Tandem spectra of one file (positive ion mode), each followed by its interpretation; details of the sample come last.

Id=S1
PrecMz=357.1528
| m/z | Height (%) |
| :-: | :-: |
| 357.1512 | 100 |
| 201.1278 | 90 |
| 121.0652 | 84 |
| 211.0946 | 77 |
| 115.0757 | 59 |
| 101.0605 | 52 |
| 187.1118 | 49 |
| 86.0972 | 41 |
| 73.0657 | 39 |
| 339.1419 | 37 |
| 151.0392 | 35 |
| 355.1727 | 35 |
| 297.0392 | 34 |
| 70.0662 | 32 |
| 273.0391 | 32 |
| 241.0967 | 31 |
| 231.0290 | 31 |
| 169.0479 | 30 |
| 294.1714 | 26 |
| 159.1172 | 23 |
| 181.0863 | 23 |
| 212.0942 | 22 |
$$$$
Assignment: Neutral losses: C6H10O4 to 211.0946. Fragments with one fitting formula: 159.1172 C12H15+, 121.0652 C8H9O+, 115.0757 C6H11O2+, 101.0605 C5H9O2+, 86.0972 C5H12N+, 73.0657 C4H9O+. Possible markers: 86.0972 (leucine or isoleucine immonium). tR 5.2 min.

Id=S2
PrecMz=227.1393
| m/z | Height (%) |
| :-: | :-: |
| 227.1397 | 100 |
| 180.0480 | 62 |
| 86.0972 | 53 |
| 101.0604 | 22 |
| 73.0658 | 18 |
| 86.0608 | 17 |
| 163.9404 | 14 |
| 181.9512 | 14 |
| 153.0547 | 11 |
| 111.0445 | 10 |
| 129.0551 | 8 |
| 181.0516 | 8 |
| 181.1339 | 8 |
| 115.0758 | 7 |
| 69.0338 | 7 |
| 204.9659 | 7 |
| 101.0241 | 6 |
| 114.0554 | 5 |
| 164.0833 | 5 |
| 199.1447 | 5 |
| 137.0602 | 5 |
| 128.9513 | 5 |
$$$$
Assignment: Ion C11H19N2O3+, likely [M+H]+ of C11H18N2O3; structure open. Likely class: Carboxylic acids and derivatives. Confidence 0.79. tR 5.2 min.
Annotated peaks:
- 69.0338 C4H5O+
- 73.0658 C4H9O+
- 86.0608 C4H8NO+
- 86.0972 C5H12N+
- 101.0241 C4H5O3+
- 101.0604 C5H9O2+
- 111.0445 C6H7O2+
- 114.0554 C5H8NO2+
- 115.0758 C6H11O2+
- 129.0551 C6H9O3+
- 137.0602 C8H9O2+
- 153.0547 C8H9O3+
- 181.1339 C10H17N2O+
- 199.1447 C10H19N2O2+
- 227.1397 C11H19N2O3+ (precursor)

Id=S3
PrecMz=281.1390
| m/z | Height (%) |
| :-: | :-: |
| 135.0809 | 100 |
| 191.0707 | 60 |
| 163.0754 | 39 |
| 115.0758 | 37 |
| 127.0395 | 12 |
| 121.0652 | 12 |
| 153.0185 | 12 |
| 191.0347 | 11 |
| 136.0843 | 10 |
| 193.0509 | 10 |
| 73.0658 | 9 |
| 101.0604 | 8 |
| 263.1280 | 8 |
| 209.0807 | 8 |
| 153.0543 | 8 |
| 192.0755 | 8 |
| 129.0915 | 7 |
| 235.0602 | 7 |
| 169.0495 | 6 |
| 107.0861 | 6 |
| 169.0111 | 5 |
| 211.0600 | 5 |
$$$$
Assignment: Ion C15H21O5+, likely [M+H]+ of C15H20O5; structure open. Confidence 0.76. tR 5.2 min.
Annotated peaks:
- 73.0658 C4H9O+
- 101.0604 C5H9O2+
- 107.0861 C8H11+
- 115.0758 C6H11O2+
- 121.0652 C8H9O+
- 127.0395 C6H7O3+
- 129.0915 C7H13O2+
- 135.0809 C9H11O+
- 153.0185 C7H5O4+
- 153.0543 C8H9O3+
- 163.0754 C10H11O2+
- 169.0495 C8H9O4+
- 191.0707 C11H11O3+
- 193.0509 C10H9O4+
- 209.0807 C11H13O4+
- 211.0600 C10H11O5+
- 263.1280 C15H19O4+

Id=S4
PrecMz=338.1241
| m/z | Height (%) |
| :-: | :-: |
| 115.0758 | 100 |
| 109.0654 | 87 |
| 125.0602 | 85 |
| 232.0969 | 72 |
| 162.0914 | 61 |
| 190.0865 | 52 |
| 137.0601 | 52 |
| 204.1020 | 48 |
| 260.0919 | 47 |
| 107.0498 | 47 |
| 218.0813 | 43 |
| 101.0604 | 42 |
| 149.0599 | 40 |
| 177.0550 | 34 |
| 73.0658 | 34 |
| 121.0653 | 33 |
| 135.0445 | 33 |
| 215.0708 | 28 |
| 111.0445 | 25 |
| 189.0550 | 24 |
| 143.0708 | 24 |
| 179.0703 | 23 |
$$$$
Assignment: Formula candidates: C16H20NO7+ 0.66. Assuming C16H20NO7+: fragments: 260.0919 C14H14NO4+, 232.0969 C13H14NO3+, 218.0813 C12H12NO3+, 215.0708 C13H11O3+, 204.1020 C12H14NO2+, 190.0865 C11H12NO2+, 189.0550 C11H9O3+, 179.0703 C10H11O3+, 177.0550 C10H9O3+, 162.0914 C10H12NO+, 149.0599 C9H9O2+, 143.0708 C7H11O3+, 137.0601 C8H9O2+, 135.0445 C8H7O2+, 125.0602 C7H9O2+, 121.0653 C8H9O+, 115.0758 C6H11O2+, 111.0445 C6H7O2+, 109.0654 C7H9O+, 107.0498 C7H7O+, 101.0604 C5H9O2+, 73.0658 C4H9O+. Neutral losses: C8H13NO5 to 135.0445. tR 5.1 min.

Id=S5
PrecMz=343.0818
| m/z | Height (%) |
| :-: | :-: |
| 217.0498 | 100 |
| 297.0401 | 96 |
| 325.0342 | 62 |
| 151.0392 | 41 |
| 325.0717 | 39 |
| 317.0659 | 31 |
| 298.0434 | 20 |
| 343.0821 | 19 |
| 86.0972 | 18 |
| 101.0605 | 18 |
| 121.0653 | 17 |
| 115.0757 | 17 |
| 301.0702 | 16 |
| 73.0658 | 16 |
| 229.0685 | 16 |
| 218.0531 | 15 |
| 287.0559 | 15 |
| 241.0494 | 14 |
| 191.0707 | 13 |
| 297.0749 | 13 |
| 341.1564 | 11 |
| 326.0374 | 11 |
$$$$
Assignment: Neutral losses: H2O to 325.0717, C2H6O to 297.0401. Fragments with one fitting formula: 121.0653 C8H9O+, 115.0757 C6H11O2+, 101.0605 C5H9O2+, 86.0972 C5H12N+, 73.0658 C4H9O+. Possible markers: 86.0972 (leucine or isoleucine immonium). tR 5.2 min.

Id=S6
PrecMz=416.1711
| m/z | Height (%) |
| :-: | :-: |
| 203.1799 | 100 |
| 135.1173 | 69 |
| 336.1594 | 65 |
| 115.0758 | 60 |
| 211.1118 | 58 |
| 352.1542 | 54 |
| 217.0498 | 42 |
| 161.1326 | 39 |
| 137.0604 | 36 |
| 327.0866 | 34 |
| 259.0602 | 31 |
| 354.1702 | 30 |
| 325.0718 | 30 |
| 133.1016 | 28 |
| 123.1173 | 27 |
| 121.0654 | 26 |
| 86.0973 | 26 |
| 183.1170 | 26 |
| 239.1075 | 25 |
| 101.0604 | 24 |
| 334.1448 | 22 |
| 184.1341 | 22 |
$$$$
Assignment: Probably not a sample metabolite as such: calcium adduct ion, CaC16H30N3O7+. Confidence 0.57. tR 5.2 min.

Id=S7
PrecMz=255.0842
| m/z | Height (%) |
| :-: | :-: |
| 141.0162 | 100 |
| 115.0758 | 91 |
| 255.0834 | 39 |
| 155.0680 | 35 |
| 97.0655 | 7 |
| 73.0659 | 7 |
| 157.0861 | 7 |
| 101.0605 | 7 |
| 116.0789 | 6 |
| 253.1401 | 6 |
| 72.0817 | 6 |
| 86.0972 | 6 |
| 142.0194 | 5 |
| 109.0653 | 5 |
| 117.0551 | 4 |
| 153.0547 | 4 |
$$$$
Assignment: Ion formula probably C10H16NaO6+. Confidence 0.61. tR 5.2 min.
Annotated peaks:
- 73.0659 C4H9O+
- 97.0655 C6H9O+
- 101.0605 C5H9O2+
- 109.0653 C7H9O+
- 115.0758 C6H11O2+
- 117.0551 C5H9O3+
- 141.0162 C4H6NaO4+
- 153.0547 C8H9O3+
- 155.0680 C6H12NaO3+
- 157.0861 C8H13O3+
- 255.0834 C10H16NaO6+ (precursor)
Ranked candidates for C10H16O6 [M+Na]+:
- 6-(3-carboxypropanoyloxy)hexanoic acid, O=C(O)CCCCCOC(=O)CCC(=O)O 22%
- something else 78%

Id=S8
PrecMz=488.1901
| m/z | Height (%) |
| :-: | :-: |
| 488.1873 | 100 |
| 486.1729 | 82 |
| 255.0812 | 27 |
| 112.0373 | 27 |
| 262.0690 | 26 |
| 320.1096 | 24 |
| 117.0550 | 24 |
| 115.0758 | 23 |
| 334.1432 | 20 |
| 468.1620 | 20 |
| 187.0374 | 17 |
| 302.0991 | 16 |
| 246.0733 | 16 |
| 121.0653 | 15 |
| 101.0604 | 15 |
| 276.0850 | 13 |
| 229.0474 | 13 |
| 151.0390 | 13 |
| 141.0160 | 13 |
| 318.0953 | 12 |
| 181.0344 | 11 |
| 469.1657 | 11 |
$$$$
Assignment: Fragments with one fitting formula: 121.0653 C8H9O+, 117.0550 C5H9O3+, 115.0758 C6H11O2+, 101.0604 C5H9O2+. tR 5.2 min.

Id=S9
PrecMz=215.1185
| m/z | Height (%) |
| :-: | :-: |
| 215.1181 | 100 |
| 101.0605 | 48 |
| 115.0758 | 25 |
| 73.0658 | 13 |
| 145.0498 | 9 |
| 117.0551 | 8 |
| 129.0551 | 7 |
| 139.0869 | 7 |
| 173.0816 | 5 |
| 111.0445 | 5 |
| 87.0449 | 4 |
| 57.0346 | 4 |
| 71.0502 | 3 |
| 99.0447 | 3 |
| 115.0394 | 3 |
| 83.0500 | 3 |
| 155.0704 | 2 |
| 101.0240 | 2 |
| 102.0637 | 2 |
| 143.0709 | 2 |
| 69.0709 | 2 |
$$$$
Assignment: Fragments with one fitting formula: 83.0500 C5H7O+, 73.0658 C4H9O+, 71.0502 C4H7O+. tR 5.2 min.

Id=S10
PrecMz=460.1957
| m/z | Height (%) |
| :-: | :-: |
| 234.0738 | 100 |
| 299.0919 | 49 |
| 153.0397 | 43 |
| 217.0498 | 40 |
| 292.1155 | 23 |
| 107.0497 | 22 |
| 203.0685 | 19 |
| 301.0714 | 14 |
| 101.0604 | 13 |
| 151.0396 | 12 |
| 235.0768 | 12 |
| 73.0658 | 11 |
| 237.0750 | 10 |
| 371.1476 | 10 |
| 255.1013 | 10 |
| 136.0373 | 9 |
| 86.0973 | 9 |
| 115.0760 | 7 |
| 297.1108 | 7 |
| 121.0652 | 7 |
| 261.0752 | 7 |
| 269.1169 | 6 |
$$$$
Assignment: Fragments with one fitting formula: 121.0652 C8H9O+, 115.0760 C6H11O2+, 107.0497 C7H7O+, 101.0604 C5H9O2+, 86.0973 C5H12N+, 73.0658 C4H9O+. tR 5.2 min.

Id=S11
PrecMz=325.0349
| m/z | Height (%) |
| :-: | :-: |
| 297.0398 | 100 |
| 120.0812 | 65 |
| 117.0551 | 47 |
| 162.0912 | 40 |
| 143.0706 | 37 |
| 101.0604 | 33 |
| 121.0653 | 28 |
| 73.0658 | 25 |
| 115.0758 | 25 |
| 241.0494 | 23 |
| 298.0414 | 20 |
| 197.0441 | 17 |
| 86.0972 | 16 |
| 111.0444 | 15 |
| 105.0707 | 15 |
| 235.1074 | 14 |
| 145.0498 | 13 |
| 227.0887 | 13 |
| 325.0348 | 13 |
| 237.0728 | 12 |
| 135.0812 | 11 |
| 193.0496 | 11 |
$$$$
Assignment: Formula candidates: C9H15N2O7P2+ 0.13. Fragments with one fitting formula: 143.0706 C7H11O3+, 121.0653 C8H9O+, 120.0812 C8H10N+, 117.0551 C5H9O3+, 115.0758 C6H11O2+, 111.0444 C6H7O2+, 105.0707 C8H9+, 101.0604 C5H9O2+, 86.0972 C5H12N+, 73.0658 C4H9O+. Possible markers: 120.0812 (phenylalanine immonium), 86.0972 (leucine or isoleucine immonium). tR 5.2 min.

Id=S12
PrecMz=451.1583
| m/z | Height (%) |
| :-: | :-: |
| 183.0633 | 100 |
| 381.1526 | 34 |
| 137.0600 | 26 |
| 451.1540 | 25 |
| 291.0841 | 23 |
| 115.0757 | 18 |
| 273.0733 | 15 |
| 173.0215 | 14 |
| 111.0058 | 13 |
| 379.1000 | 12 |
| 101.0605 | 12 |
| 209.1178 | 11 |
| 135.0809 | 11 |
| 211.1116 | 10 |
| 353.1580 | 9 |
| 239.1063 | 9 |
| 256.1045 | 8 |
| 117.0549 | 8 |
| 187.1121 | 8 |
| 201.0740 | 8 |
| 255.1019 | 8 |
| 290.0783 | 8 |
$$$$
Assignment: Fragments with one fitting formula: 135.0809 C9H11O+, 117.0549 C5H9O3+, 115.0757 C6H11O2+, 101.0605 C5H9O2+. tR 5.1 min.

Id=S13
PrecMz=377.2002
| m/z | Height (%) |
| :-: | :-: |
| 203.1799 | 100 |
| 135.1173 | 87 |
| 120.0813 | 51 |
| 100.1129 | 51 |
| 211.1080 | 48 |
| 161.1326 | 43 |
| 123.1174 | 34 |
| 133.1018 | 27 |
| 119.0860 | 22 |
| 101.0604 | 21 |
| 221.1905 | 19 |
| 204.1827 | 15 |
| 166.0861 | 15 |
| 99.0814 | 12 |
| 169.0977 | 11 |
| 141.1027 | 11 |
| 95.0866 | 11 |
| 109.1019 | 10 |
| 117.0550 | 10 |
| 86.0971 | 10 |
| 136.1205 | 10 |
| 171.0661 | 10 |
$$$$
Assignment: Fragments with one fitting formula: 169.0977 C8H13N2O2+, 161.1326 C12H17+, 141.1027 C7H13N2O+, 135.1173 C10H15+, 133.1018 C10H13+, 123.1174 C9H15+, 120.0813 C8H10N+, 119.0860 C9H11+, 117.0550 C5H9O3+, 109.1019 C8H13+, 101.0604 C5H9O2+, 100.1129 C6H14N+, 99.0814 C6H11O+, 95.0866 C7H11+, 86.0971 C5H12N+. Possible markers: 120.0813 (phenylalanine immonium). tR 5.1 min.

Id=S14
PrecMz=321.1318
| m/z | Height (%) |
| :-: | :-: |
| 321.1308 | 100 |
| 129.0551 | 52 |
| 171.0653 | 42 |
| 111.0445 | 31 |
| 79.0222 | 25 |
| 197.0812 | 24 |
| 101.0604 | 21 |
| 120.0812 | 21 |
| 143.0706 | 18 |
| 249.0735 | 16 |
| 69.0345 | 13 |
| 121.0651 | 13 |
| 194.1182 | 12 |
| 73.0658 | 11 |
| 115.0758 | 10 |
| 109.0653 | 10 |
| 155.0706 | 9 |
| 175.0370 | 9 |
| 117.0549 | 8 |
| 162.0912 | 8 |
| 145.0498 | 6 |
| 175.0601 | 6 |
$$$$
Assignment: Fragments with one fitting formula: 129.0551 C6H9O3+, 121.0651 C8H9O+, 120.0812 C8H10N+, 117.0549 C5H9O3+, 115.0758 C6H11O2+, 111.0445 C6H7O2+, 109.0653 C7H9O+, 101.0604 C5H9O2+, 73.0658 C4H9O+. Possible markers: 120.0812 (phenylalanine immonium). tR 5.2 min.

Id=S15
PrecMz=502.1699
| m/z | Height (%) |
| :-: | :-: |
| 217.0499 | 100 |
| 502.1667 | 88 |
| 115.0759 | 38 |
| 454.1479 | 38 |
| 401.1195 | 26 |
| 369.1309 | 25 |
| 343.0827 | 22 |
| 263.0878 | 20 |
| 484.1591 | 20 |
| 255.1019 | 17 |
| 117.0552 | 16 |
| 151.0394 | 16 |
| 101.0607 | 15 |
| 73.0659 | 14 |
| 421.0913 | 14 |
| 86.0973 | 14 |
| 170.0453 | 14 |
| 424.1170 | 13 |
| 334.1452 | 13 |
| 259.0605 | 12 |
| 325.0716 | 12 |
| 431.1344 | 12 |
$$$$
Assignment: Fragments with one fitting formula: 117.0552 C5H9O3+, 115.0759 C6H11O2+, 101.0607 C5H9O2+, 86.0973 C5H12N+. tR 5.1 min.

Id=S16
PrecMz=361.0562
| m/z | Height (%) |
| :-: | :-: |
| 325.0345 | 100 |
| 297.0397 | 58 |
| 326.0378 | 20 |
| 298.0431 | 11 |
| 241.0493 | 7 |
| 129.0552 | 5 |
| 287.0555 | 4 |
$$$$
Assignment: Ion formula probably C17H13O9+. Confidence 0.72. tR 5.2 min.
Annotated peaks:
- 241.0493 C14H9O4+
- 287.0555 C15H11O6+
- 297.0397 C16H9O6+
- 325.0345 C17H9O7+

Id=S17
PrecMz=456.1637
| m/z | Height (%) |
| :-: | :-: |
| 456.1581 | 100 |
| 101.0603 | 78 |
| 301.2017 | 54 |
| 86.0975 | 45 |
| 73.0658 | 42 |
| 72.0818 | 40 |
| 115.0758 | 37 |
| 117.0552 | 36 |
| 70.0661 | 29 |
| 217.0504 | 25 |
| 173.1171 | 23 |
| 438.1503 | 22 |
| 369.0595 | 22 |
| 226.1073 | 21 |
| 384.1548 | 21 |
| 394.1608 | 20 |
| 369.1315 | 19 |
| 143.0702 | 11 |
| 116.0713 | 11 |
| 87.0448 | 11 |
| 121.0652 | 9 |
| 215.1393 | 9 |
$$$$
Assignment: Formula candidates: C17H31NO11P+ 0.52. Top candidate: [M+H]+ of C17H30NO11P. Assuming C17H31NO11P+: fragments: 369.1315 C14H26O9P+, 369.0595 C12H18O11P+, 301.2017 C16H29O5+, 226.1073 C11H16NO4+, 217.0504 C12H9O4+, 173.1171 C9H17O3+, 143.0702 C7H11O3+, 121.0652 C8H9O+, 117.0552 C5H9O3+, 116.0713 C5H10NO2+, 115.0758 C6H11O2+, 101.0603 C5H9O2+, 87.0448 C4H7O2+, 86.0975 C5H12N+, 73.0658 C4H9O+, 72.0818 C4H10N+, 70.0661 C4H8N+. tR 5.1 min.

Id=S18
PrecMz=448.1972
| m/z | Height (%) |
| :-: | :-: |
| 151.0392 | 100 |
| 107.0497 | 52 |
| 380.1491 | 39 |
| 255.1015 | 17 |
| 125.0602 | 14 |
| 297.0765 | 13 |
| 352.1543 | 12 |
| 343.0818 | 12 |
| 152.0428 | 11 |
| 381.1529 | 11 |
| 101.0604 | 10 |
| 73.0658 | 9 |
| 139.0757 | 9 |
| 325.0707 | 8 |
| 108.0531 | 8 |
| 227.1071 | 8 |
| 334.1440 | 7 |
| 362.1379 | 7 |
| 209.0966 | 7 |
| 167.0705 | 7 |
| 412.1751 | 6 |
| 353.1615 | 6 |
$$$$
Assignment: Fragments with one fitting formula: 125.0602 C7H9O2+, 107.0497 C7H7O+, 101.0604 C5H9O2+, 73.0658 C4H9O+. tR 5.2 min.

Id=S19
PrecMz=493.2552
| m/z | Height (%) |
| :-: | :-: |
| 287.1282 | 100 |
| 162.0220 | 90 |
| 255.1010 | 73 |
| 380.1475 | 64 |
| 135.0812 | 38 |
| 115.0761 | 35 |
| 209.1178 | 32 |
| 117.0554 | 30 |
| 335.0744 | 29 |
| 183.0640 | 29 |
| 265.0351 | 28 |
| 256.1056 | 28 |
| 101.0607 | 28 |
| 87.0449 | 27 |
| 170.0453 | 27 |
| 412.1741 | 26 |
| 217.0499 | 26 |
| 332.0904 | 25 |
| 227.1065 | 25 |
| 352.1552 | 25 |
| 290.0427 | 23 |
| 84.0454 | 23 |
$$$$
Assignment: Fragments with one fitting formula: 135.0812 C9H11O+, 117.0554 C5H9O3+, 115.0761 C6H11O2+, 101.0607 C5H9O2+, 87.0449 C4H7O2+, 84.0454 C4H6NO+. Possible markers: 84.0454 (glutamate or glutamine fragment). tR 5.1 min.

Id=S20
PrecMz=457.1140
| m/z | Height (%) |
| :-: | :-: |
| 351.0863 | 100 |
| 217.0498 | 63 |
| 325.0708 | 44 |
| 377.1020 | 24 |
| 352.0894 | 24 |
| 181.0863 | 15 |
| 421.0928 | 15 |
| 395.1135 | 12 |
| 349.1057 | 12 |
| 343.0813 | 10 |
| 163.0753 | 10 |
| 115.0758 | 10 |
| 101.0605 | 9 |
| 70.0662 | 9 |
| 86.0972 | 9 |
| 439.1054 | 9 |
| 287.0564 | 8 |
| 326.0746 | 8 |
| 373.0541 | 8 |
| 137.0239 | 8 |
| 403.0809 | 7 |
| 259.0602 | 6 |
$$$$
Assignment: Formula candidates: C15H25N2O12S+ 0.17. Fragments with one fitting formula: 115.0758 C6H11O2+, 101.0605 C5H9O2+, 86.0972 C5H12N+. tR 5.2 min.

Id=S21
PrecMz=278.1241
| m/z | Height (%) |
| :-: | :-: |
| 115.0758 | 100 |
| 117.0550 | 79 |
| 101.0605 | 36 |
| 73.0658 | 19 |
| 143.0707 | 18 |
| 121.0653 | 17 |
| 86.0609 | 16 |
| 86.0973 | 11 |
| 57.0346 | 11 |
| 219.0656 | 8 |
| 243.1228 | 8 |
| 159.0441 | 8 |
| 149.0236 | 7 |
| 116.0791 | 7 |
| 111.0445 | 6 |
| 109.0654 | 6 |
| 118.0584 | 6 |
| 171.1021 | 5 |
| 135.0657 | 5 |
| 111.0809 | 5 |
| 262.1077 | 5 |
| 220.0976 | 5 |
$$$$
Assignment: Formula candidates: C11H20NO7+ 0.45. Fragments with one fitting formula: 143.0707 C7H11O3+, 117.0550 C5H9O3+, 115.0758 C6H11O2+, 111.0445 C6H7O2+, 109.0654 C7H9O+, 101.0605 C5H9O2+, 86.0973 C5H12N+, 86.0609 C4H8NO+, 73.0658 C4H9O+. tR 5.2 min.

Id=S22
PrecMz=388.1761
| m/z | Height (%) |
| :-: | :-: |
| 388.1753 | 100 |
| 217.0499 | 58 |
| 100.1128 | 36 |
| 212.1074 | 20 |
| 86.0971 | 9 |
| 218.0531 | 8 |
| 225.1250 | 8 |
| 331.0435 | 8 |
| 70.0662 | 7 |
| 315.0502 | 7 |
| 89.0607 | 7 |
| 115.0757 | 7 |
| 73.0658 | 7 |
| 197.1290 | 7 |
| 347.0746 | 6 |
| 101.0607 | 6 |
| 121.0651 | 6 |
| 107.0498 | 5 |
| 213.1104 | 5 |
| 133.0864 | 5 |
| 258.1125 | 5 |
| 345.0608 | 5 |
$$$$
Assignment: Fragments with one fitting formula: 133.0864 C6H13O3+, 121.0651 C8H9O+, 115.0757 C6H11O2+, 107.0498 C7H7O+, 101.0607 C5H9O2+, 100.1128 C6H14N+, 89.0607 C4H9O2+, 86.0971 C5H12N+, 73.0658 C4H9O+. Possible markers: 86.0971 (leucine or isoleucine immonium). tR 5.1 min.

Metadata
Organism or sample type: Fusarium fujikuroi
Acquired on: Q Exactive
Treatment: conditioned medium of R. solanacearum ΔrmyA mutant (no ralsolamycin)
Material: culture extract
Medium: low-nitrogen ICI medium (6 mM NH4NO3)
Dataset: Fusarium
MassIVE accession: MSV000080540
